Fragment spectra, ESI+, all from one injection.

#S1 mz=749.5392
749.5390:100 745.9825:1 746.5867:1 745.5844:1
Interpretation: Tentative composition C38H78NaO12+. This ion alone may not settle the call. RT = 458 s

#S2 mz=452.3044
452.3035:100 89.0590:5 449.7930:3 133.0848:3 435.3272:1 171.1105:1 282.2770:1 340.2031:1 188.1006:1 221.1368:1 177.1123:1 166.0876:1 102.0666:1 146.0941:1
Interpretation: Low-mass fragments fit 89.0590 C4H9O2+. Possible markers: 89.0590 (polyethylene glycol unit). RT = 455 s

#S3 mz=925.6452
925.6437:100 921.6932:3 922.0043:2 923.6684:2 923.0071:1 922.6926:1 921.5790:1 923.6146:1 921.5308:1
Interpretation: Tentative composition C46H94NaO16+. This ion alone may not settle the call. RT = 455 s
